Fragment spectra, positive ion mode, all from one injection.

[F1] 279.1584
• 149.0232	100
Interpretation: Likely formula C16H22O4 ([M+H]+, ion C16H23O4+). Likely class: Benzene and substituted derivatives. Retention 24.8 min.
Annotated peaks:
- 149.0232 C8H5O3+
Chance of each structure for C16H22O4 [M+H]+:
- Dibutyl phthalate, CCCCOC(=O)c1ccccc1C(=O)OCCCC 8%
- Octyl hydrogen phthalate, CCCCCCCCOC(=O)c1ccccc1C(=O)O 7%
- Diisobutyl phthalate, CC(C)COC(=O)c1ccccc1C(=O)OCC(C)C 7%
- 1-O-ethyl 2-O-(2-ethylbutyl) benzene-1,2-dicarboxylate, CCOC(=O)c1ccccc1C(=O)OCC(CC)CC (in silico) 3%
- other 75%

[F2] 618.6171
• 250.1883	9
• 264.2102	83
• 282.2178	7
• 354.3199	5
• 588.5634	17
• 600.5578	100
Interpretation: Ion formula C41H80NO2+; adduct and structure open. This scan alone may not settle the call. Some main peaks are unassigned, so the spectrum may be mixed. Retention 24.9 min.

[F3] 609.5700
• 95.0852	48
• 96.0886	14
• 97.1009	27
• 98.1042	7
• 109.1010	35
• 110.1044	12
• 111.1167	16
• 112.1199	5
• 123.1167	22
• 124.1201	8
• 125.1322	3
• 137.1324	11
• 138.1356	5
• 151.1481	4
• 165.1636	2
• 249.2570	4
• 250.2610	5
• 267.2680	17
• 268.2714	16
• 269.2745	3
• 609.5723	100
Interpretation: Ion formula probably C39H75O4+. The selected precursor is its M+2 isotope peak. Retention 25.0 min.

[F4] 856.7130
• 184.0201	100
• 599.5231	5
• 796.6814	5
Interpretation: Ion formula probably C50H99NO7P+. This scan alone may not settle the call. Some main peaks are unassigned, so the spectrum may be mixed. Retention 25.1 min.

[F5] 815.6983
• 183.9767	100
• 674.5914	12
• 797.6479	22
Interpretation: Ion formula probably C47H96N2O6P+. Retention 25.1 min.

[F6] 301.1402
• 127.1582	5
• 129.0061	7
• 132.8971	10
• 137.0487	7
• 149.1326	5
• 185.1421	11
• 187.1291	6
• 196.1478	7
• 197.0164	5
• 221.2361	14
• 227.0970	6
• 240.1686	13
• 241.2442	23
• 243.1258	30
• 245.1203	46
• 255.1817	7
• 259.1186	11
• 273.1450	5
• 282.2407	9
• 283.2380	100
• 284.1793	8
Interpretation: Ion formula probably C16H22NaO4+. Some main peaks are unassigned, so the spectrum may be mixed. Retention 25.1 min.

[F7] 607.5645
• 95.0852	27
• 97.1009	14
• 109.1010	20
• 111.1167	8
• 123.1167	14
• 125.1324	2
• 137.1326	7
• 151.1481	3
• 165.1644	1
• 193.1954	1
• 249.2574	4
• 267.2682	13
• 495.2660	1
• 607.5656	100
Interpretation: Ion formula C39H75O4+; adduct and structure open. Likely class: Glycerolipids. Retention 25.2 min.
Annotated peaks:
- 95.0852 C7H11+
- 97.1009 C7H13+
- 109.1010 C8H13+
- 111.1167 C8H15+
- 123.1167 C9H15+
- 125.1324 C9H17+
- 137.1326 C10H17+
- 151.1481 C11H19+
- 165.1644 C12H21+
- 193.1954 C14H25+
- 249.2574 C18H33+
- 267.2682 C18H35O+
- 607.5656 precursor

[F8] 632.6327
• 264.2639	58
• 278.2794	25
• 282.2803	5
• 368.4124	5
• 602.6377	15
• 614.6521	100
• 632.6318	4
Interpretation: Ion formula probably C42H82NO2+. Some main peaks are unassigned, so the spectrum may be mixed. Retention 25.2 min.

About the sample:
Sample origin: Homo sapiens
Mass spectrometer: LTQ Velos ETD
Material: blood plasma
Method: LC-MS/MS lipidomics positive mode
Clinical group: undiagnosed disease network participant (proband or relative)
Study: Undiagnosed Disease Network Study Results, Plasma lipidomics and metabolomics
